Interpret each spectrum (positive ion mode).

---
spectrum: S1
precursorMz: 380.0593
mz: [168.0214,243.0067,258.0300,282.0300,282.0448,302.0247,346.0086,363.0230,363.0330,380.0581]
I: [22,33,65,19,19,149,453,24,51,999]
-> Not annotated. RT = 29 s

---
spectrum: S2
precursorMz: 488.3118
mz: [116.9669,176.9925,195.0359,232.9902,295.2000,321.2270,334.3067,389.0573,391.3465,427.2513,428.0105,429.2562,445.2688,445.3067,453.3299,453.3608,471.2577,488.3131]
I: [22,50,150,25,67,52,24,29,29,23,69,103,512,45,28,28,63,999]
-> A weak lead: LPE O-18:1, C23H48NO6P, [M+Na]+. (p = 0.61). RT = 180 s.
Fragment ions: 176.9925 = C3H7NaO5P+; 445.2688 = C21H43NaO6P+; 445.3067 = C22H47NaO5P+; 488.3131 = precursor

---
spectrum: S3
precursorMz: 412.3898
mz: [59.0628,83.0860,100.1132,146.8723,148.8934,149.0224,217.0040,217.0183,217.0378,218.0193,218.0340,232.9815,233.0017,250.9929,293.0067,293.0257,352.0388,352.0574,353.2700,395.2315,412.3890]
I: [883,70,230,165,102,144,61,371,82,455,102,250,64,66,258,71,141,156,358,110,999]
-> Fragments with one fitting formula: 100.1132 C6H14N+, 83.0860 C6H11+. RT = 161 s

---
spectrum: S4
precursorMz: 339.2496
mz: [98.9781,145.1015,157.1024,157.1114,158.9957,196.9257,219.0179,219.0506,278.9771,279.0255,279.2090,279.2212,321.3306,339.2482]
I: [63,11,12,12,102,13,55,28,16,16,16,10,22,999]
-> No confident match or formula. RT = 141 s

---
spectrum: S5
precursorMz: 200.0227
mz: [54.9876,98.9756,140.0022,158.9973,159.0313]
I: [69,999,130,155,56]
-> Likely calcium adduct ion: CaC6H10NO4+. (p = 0.80). RT = 189 s

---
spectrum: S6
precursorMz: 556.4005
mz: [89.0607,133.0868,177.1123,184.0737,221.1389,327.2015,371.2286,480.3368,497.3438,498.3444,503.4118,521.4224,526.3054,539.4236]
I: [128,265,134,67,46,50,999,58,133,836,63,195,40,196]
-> Fragments with one fitting formula: 133.0868 C6H13O3+, 89.0607 C4H9O2+. Commonly read as 133.0868 (polyethylene glycol unit), though other structures fit. RT = 101 s

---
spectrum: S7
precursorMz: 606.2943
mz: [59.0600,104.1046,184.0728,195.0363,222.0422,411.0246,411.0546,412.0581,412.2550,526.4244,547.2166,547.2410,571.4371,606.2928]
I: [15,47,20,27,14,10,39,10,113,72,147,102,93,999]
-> Ion formula probably C30H50KNO7P+. This ion alone may not settle the call. RT = 79 s

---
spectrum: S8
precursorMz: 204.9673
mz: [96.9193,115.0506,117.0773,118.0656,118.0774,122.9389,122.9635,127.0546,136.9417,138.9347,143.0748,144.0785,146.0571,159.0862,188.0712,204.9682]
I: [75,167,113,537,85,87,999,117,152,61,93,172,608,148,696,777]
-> Unassigned. RT = 24 s

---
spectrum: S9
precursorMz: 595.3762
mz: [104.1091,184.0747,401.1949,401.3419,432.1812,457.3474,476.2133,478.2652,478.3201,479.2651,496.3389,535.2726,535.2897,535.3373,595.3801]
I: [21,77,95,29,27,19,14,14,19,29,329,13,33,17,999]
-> Ion formula probably C31H56NaO9+. This ion alone may not settle the call. (p = 0.51). RT = 94 s.
Fragment ions: 184.0747 = C9H12O4+•; 479.2651 = C24H40NaO8+; 595.3801 = precursor

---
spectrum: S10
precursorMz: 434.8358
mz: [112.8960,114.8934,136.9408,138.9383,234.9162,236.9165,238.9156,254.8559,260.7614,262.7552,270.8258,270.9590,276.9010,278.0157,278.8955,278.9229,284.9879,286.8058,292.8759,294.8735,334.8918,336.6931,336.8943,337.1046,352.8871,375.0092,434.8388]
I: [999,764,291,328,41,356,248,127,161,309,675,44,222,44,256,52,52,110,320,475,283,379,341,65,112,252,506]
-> Reads as inorganic or metal-containing ion. (p = 0.80). RT = 24 s

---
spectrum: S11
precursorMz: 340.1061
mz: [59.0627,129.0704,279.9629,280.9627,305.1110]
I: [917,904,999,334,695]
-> Ion formula probably C12H22NO8S+. This scan alone may not settle the call. RT = 31 s

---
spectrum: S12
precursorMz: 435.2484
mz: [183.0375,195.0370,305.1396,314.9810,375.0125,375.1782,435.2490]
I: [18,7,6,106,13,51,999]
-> Ion formula C23H40KO5+; adduct and structure open. This ion alone may not settle the call. RT = 98 s

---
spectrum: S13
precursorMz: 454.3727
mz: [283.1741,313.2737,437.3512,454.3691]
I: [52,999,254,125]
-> Ion formula probably C23H52NO7+. Some main peaks are unassigned, so the spectrum may be mixed. RT = 93 s

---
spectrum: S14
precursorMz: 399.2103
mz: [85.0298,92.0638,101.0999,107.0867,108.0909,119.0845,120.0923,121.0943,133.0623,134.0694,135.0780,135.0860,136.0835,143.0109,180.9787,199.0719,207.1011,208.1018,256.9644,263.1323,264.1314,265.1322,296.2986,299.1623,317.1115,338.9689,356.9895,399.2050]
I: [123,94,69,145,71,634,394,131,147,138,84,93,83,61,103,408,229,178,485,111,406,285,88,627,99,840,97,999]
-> Fragments with one fitting formula: 107.0867 C8H11+, 85.0298 C4H5O2+. RT = 70 s

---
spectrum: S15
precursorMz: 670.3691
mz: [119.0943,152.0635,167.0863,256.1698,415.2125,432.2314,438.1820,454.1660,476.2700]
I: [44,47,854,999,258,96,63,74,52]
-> Ranked ion formulas (unconfirmed): C34H57NO10P+, score 0.33. RT = 40 s

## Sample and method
Species: Homo sapiens
Material: fasted plasma
Clinical group: bipolar disorder (type I)
Method: positive mode QTOF
Title: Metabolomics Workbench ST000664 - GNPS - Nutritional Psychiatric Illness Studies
